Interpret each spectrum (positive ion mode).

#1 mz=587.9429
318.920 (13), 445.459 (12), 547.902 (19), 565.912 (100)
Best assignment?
Likely inorganic or metal-containing ion.

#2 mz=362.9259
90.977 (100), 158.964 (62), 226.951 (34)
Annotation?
Likely inorganic or metal-containing ion.

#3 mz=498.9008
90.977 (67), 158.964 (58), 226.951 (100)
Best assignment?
Reads as salt cluster ion (C7H3O10F6Na6+).

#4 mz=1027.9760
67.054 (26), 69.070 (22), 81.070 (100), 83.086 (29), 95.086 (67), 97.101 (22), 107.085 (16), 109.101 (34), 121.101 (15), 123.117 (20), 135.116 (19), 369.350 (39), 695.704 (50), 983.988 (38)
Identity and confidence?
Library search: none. No formula scored well. Precursor loses CO2 to 983.988. By mass alone: 123.117 C9H15+, 121.101 C9H13+, 109.101 C8H13+, 107.085 C8H11+, 97.101 C7H13+, 95.086 C7H11+, 83.086 C6H11+, 81.070 C6H9+, 69.070 C5H9+, 67.054 C5H7+.

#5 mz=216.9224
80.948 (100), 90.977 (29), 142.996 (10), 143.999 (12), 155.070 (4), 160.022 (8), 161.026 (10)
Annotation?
Reads as salt cluster ion (C2O2ClF3Na3+).

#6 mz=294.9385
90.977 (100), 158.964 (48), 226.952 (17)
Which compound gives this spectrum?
Likely inorganic or metal-containing ion.

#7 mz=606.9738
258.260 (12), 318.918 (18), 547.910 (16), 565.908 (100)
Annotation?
Likely inorganic or metal-containing ion.

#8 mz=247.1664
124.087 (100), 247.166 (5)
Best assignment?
Best ion formula, uncertain: C12H19N6+. The call may need more than this one scan.
Annotated peaks: 124.087 C6H10N3+ (loss of C6H9N3) | 247.166 C12H19N6+ (precursor)

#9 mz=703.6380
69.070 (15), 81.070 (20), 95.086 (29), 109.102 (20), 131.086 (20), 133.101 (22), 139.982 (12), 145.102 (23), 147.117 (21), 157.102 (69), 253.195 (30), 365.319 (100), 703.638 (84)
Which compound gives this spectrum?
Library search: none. No formula scored well. By mass alone: 147.117 C11H15+, 133.101 C10H13+, 131.086 C10H11+, 109.102 C8H13+, 95.086 C7H11+, 81.070 C6H9+, 69.070 C5H9+.

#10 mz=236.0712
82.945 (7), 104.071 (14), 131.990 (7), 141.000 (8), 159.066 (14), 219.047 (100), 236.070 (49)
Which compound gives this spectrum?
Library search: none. No formula scored well. By mass alone: 159.066 C7H11O4+, 104.071 C4H10NO2+.

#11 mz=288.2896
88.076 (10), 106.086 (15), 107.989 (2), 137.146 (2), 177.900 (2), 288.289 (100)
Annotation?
Ion formula C17H38NO2+; adduct and structure open.
Annotated peaks: 88.076 C4H10NO+ | 106.086 C4H12NO2+ (loss of C13H26) | 288.289 C17H38NO2+ (precursor)
Chance of each structure for C17H34O2 [M+NH4]+: Methyl hexadecanoate, CCCCCCCCCCCCCCCC(=O)OC (30%) | FA 17:0, CCCCCCCCCCCCCCCCC(=O)O (16%) | not listed (54%)

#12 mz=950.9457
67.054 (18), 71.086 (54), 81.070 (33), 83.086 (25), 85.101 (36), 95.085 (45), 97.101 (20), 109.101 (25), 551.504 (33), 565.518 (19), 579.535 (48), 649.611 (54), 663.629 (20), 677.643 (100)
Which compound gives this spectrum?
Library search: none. No formula scored well. By mass alone: 109.101 C8H13+, 97.101 C7H13+, 95.085 C7H11+, 85.101 C6H13+, 83.086 C6H11+, 81.070 C6H9+, 71.086 C5H11+, 67.054 C5H7+.

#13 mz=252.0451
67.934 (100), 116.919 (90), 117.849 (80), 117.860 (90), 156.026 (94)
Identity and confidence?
Likely inorganic or metal-containing ion.

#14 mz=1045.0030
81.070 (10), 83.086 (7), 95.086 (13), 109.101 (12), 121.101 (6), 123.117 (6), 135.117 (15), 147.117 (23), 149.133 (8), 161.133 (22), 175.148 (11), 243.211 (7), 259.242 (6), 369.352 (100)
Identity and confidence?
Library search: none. No formula scored well. By mass alone: 161.133 C12H17+, 149.133 C11H17+, 147.117 C11H15+, 135.117 C10H15+, 123.117 C9H15+, 121.101 C9H13+, 109.101 C8H13+, 95.086 C7H11+, 83.086 C6H11+, 81.070 C6H9+.

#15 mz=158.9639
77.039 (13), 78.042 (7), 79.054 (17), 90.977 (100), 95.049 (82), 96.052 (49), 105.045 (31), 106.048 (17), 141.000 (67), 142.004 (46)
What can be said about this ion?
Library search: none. No formula scored well.

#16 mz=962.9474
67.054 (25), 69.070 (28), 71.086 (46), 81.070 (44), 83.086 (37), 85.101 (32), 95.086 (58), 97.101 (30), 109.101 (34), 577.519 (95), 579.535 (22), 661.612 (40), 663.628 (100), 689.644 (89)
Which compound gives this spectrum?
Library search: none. No formula scored well. By mass alone: 109.101 C8H13+, 97.101 C7H13+, 95.086 C7H11+, 85.101 C6H13+, 83.086 C6H11+, 81.070 C6H9+, 71.086 C5H11+, 69.070 C5H9+, 67.054 C5H7+.

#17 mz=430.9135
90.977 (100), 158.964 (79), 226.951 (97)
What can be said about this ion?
Reads as salt cluster ion (C6H6O12Na7+).

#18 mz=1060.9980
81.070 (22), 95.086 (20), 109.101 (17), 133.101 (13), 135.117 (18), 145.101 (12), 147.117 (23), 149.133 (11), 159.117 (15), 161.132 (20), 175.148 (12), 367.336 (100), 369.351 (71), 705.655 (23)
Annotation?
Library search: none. No formula scored well. By mass alone: 161.132 C12H17+, 159.117 C12H15+, 149.133 C11H17+, 147.117 C11H15+, 145.101 C11H13+, 135.117 C10H15+, 133.101 C10H13+, 109.101 C8H13+, 95.086 C7H11+, 81.070 C6H9+.

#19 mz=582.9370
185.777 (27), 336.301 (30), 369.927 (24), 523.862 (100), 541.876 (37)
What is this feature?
Likely inorganic or metal-containing ion.
